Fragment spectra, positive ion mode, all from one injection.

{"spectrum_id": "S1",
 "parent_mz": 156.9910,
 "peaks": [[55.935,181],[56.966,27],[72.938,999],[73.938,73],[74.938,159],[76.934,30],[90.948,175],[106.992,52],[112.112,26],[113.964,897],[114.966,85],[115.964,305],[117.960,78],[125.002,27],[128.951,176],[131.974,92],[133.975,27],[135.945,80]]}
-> Likely inorganic or metal-containing ion. (p = 0.80). Elutes at 6.5 min.

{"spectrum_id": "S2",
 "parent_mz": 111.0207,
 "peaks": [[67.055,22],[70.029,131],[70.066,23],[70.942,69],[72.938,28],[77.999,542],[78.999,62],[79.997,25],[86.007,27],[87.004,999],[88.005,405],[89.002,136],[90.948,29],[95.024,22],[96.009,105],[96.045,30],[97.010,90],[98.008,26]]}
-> Small ions: 96.009 C4H2NO2+. Elutes at 6.5 min.

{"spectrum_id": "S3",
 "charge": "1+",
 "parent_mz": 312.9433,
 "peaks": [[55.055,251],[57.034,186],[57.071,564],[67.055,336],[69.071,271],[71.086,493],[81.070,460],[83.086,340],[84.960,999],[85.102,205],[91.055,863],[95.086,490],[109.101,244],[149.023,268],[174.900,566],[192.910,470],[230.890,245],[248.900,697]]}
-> Likely inorganic or metal-containing ion. A better scan would help confirm this. (p = 0.78). Elutes at 6.5 min.

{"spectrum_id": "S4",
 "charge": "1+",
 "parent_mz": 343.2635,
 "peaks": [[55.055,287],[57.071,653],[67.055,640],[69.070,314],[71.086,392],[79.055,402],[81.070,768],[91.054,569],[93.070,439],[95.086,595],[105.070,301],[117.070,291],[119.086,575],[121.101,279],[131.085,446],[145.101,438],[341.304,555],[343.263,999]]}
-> Small ions: 145.101 C11H13+, 131.085 C10H11+, 121.101 C9H13+, 119.086 C9H11+, 117.070 C9H9+, 105.070 C8H9+, 95.086 C7H11+, 93.070 C7H9+, 91.054 C7H7+, 81.070 C6H9+, 79.055 C6H7+, 71.086 C5H11+, 69.070 C5H9+, 67.055 C5H7+, 57.071 C4H9+, 55.055 C4H7+. Often a marker: 91.054 (benzyl or tropylium); isomers are possible. Elutes at 6.5 min.

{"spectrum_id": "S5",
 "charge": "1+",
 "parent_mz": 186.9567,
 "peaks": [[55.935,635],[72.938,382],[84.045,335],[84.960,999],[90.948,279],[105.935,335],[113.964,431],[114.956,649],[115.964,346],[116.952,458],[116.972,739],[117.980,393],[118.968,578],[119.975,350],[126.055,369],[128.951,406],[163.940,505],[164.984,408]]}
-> Likely inorganic or metal-containing ion. (p = 0.80). Elutes at 6.5 min.

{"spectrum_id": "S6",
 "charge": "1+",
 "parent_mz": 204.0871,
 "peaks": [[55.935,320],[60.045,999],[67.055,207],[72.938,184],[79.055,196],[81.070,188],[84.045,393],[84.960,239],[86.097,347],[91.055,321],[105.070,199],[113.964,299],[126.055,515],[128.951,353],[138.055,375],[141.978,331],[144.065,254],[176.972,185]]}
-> Tentative composition C8H14NO5+. (p = 0.81). Elutes at 6.5 min.
Ranked candidates: [(3S,4S,5R)-4-acetamido-5-hydroxyoxolan-3-yl] acetate, CC(=O)NC1C(O)OCC1OC(C)=O as [M+H]+, p=0.04 | N-acetylglucosamine, CC(=O)NC1C(O)OC(CO)C(O)C1O as [M+H-H2O]+, p=0.03 | 2-Acetamidoglucal, CC(=O)NC1=COC(CO)C(O)C1O as [M+H]+, p=0.03 | not listed, p=0.90
Peak formulas, by exact mass: m/z 60.045 C2H6NO+ (C6H8O4 lost) | m/z 67.055 C5H7+ (C3H7NO5 lost) | m/z 79.055 C6H7+ (C2H7NO5 lost) | m/z 81.070 C6H9+ (C2H5NO5 lost) | m/z 84.045 C4H6NO+ (C4H8O4 lost) | m/z 86.097 C5H12N+ (C3H2O5 lost) | m/z 91.055 C7H7+ (CH7NO5 lost) | m/z 126.055 C6H8NO2+ (C2H6O3 lost) | m/z 138.055 C7H8NO2+ (CH6O3 lost) | m/z 144.065 C6H10NO3+ (C2H4O2 lost)

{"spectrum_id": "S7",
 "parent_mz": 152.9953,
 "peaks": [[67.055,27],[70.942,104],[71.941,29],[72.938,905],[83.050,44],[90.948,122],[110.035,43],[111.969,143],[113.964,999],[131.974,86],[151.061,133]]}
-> Likely inorganic or metal-containing ion. (p = 0.80). Elutes at 6.5 min.

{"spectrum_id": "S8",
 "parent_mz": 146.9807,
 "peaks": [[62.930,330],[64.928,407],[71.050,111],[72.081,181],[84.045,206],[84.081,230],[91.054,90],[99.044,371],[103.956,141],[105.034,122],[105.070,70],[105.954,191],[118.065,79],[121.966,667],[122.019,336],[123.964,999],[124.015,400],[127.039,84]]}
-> Likely inorganic or metal-containing ion. A better scan would help confirm this. (p = 0.72). Elutes at 6.5 min.

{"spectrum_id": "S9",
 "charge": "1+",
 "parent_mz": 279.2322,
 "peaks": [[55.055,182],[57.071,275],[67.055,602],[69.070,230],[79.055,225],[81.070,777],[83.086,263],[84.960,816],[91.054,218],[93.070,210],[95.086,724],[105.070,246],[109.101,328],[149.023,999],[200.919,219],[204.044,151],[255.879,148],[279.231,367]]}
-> Ion formula C18H31O2+; adduct and structure open. (p = 1.00). Elutes at 6.5 min.
Peak formulas, by exact mass: m/z 55.055 C4H7+ | m/z 57.071 C4H9+ | m/z 67.055 C5H7+ | m/z 69.070 C5H9+ | m/z 79.055 C6H7+ | m/z 81.070 C6H9+ (C12H22O2 lost) | m/z 83.086 C6H11+ (C12H20O2 lost) | m/z 91.054 C7H7+ (C11H24O2 lost) | m/z 93.070 C7H9+ (C11H22O2 lost) | m/z 95.086 C7H11+ (C11H20O2 lost) | m/z 105.070 C8H9+ (C10H22O2 lost) | m/z 109.101 C8H13+ (C10H18O2 lost) | m/z 279.231 precursor

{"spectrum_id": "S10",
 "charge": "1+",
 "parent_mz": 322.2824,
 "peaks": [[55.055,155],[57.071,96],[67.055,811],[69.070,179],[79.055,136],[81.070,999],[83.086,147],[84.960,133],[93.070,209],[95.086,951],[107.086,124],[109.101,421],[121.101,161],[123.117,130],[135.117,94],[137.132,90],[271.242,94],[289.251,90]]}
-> Small ions: 121.101 C9H13+, 109.101 C8H13+, 107.086 C8H11+, 95.086 C7H11+, 93.070 C7H9+, 83.086 C6H11+, 81.070 C6H9+, 79.055 C6H7+, 69.070 C5H9+, 67.055 C5H7+, 57.071 C4H9+, 55.055 C4H7+. Elutes at 6.6 min.

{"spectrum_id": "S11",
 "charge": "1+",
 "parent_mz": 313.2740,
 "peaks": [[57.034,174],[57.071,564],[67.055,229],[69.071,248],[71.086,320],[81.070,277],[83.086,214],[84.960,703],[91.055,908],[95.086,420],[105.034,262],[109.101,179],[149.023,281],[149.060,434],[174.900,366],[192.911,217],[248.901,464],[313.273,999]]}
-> Tentatively the lipid MG 16:0 (C19H38O4, [M+H-H2O]+). (p = 0.53). Elutes at 6.6 min.
Peak formulas, by exact mass: m/z 57.034 C3H5O+ | m/z 57.071 C4H9+ | m/z 67.055 C5H7+ | m/z 69.071 C5H9+ | m/z 71.086 C5H11+ | m/z 81.070 C6H9+ | m/z 83.086 C6H11+ | m/z 91.055 C7H7+ | m/z 95.086 C7H11+ | m/z 109.101 C8H13+ | m/z 313.273 precursor

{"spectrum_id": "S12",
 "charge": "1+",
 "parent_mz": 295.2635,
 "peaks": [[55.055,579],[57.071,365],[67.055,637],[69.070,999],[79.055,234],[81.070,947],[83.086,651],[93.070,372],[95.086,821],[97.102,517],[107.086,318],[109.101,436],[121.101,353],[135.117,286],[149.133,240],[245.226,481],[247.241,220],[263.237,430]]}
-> Tentatively the lipid FA 18:1;O methyl ester (C19H36O3, [M+H-H2O]+). (p = 0.65). Elutes at 6.6 min.
Peak formulas, by exact mass: m/z 55.055 C4H7+ | m/z 57.071 C4H9+ | m/z 67.055 C5H7+ | m/z 69.070 C5H9+ | m/z 79.055 C6H7+ | m/z 81.070 C6H9+ | m/z 83.086 C6H11+ | m/z 93.070 C7H9+ | m/z 95.086 C7H11+ | m/z 97.102 C7H13+ (C12H22O2 lost) | m/z 107.086 C8H11+ (C11H24O2 lost) | m/z 109.101 C8H13+ (C11H22O2 lost) | m/z 121.101 C9H13+ (C10H22O2 lost) | m/z 135.117 C10H15+ (C9H20O2 lost) | m/z 149.133 C11H17+ (C8H18O2 lost) | m/z 245.226 C18H29+ (CH6O2 lost) | m/z 247.241 C18H31+ (CH4O2 lost) | m/z 263.237 C18H31O+ (CH4O lost)

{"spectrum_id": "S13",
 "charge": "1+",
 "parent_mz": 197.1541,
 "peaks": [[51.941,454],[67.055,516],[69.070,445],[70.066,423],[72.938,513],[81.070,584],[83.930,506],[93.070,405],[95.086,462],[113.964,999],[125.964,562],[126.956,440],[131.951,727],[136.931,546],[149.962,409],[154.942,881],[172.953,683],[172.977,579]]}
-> Small ions: 95.086 C7H11+, 93.070 C7H9+, 81.070 C6H9+, 69.070 C5H9+, 67.055 C5H7+. Elutes at 6.6 min.

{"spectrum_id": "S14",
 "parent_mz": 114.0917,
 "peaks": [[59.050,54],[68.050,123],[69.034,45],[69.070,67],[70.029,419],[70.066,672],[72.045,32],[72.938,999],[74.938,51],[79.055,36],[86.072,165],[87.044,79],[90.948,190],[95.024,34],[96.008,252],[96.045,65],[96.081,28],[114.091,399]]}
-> C6H12NO+; most likely C6H11NO as [M+H]+. No structure assigned. Elutes at 6.6 min.

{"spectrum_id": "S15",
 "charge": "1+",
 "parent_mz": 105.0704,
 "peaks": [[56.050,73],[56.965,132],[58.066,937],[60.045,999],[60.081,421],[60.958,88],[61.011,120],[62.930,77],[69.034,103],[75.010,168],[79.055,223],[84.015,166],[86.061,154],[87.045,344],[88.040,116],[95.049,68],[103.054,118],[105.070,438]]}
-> Tentative composition C8H9+. Possibly formed in the source. Some main peaks are unassigned, so the spectrum may be mixed. Elutes at 6.6 min.

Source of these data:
Species: Mus musculus
Mass spectrometer: Q Exactive Plus
Intestine segment position: B
Treatment: benznidazole
Time: 10 days of treatment
Health: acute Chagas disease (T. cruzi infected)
Material: large intestine tissue
Study: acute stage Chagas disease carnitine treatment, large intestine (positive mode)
